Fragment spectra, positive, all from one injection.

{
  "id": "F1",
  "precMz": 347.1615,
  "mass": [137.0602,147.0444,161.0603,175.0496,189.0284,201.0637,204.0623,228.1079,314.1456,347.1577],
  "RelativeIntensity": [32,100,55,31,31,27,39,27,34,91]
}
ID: Unknown. RT = 4.2 min

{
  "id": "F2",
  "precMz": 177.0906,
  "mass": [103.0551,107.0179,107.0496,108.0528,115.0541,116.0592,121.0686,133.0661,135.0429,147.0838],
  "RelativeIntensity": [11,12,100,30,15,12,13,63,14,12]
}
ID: Ion formula C11H13O2+; adduct and structure open. RT = 4.9 min

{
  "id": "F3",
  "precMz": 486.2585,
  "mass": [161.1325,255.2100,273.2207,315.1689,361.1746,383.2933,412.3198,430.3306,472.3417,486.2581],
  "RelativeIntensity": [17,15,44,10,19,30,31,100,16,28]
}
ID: Tentative composition C26H36N3O6+. This scan alone may not settle the call. Much of the strong signal is not assigned to this ion. RT = 6.0 min

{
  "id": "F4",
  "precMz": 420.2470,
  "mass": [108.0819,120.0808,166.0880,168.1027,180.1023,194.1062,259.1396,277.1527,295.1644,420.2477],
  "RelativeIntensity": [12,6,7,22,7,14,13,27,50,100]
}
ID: Small ions: 168.1027 C9H14NO2+, 120.0808 C8H10N+. RT = 4.3 min

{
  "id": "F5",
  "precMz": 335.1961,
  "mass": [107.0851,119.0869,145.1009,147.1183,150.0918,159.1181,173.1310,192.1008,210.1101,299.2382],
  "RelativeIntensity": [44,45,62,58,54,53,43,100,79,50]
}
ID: Small ions: 150.0918 C9H12NO+, 145.1009 C11H13+, 107.0851 C8H11+. RT = 6.7 min

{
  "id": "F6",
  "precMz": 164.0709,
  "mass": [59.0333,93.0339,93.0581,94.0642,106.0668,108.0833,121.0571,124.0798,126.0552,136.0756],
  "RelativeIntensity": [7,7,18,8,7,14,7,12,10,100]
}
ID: Tentative composition C9H10NO2+. (p = 0.57). RT = 4.6 min.
Peak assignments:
93.0339: C6H5O+ (C3H5NO lost)
93.0581: C6H7N+•
126.0552: C6H8NO2+ (C3H2 lost)
136.0756: C8H10NO+ (CO lost)

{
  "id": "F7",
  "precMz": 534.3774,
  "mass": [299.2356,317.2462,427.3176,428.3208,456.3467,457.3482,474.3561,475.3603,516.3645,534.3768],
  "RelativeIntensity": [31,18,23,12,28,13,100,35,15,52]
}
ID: Ion C31H52NO6+, likely [M+H]+ of C31H51NO6; structure open. (p = 0.73). RT = 6.0 min.
Peak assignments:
299.2356: C21H31O+
317.2462: C21H33O2+
456.3467: C29H46NO3+ (C2H6O3 lost)
474.3561: C29H48NO4+ (C2H4O2 lost)
534.3768: precursor

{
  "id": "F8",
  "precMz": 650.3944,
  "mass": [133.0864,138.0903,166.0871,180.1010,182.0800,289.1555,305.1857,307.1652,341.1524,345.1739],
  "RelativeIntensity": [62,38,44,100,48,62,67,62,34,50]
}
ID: Small ions: 166.0871 C9H12NO2+, 133.0864 C6H13O3+. RT = 4.7 min

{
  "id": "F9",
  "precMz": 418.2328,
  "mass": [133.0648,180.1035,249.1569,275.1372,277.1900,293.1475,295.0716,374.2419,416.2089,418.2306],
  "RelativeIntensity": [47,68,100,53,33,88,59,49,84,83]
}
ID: No confident match or formula. RT = 4.2 min

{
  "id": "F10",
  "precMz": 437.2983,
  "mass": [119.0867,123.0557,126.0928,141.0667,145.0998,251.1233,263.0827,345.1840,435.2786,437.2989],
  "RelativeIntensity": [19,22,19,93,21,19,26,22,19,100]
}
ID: Unassigned. RT = 6.6 min

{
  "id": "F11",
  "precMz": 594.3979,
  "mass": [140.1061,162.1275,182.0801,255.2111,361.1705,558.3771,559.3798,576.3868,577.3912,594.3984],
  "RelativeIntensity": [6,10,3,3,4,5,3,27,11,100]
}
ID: Ion C33H56NO8+, likely [M+H]+ of C33H55NO8; structure open. Class: Steroids and steroid derivatives. (p = 0.89). RT = 4.4 min.
Peak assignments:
140.1061: C8H14NO+
162.1275: C11H16N+
182.0801: C9H12NO3+
255.2111: C19H27+
558.3771: C33H52NO6+ (2 H2O lost)
576.3868: C33H54NO7+ (H2O lost)
594.3984: precursor

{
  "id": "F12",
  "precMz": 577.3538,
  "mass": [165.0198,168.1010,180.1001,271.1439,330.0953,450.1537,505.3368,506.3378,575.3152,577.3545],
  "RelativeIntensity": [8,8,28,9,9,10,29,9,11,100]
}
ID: No annotation. RT = 6.8 min

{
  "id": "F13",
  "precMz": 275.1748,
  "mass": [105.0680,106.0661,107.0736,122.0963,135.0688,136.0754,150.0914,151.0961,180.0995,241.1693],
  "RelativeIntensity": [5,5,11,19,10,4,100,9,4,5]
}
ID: Ion C16H23N2O2+, likely [M+H]+ of C16H22N2O2; structure open. (p = 0.88). RT = 6.0 min.
Peak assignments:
107.0736: C7H9N+•
122.0963: C8H12N+ (C8H11NO2 lost)
135.0688: C8H9NO+•
136.0754: C8H10NO+ (C8H13NO lost)
150.0914: C9H12NO+ (C7H11NO lost)

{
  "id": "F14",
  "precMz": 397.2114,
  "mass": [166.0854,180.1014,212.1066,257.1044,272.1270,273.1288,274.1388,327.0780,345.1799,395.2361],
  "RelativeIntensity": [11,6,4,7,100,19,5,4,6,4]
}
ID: Ion C23H29N2O4+, likely [M+H]+ of C23H28N2O4; structure open. (p = 0.82). RT = 5.7 min.
Peak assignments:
166.0854: C9H12NO2+
180.1014: C10H14NO2+
212.1066: C14H14NO+ (C9H15NO3 lost)
272.1270: C16H18NO3+ (C7H11NO lost)
345.1799: C19H25N2O4+ (C4H4 lost)

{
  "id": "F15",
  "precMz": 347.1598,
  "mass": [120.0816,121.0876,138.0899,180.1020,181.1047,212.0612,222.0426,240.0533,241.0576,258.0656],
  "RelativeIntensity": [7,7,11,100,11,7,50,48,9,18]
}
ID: Tentative composition C18H23N2O5+. RT = 6.1 min

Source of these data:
Organism: Homo sapiens
Mass spectrometer: maXis
Preparation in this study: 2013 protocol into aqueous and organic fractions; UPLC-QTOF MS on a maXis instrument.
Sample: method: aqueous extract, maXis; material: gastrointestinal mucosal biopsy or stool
Project: Human dataset
Tags: Human, Gastrointestinal tract
Repository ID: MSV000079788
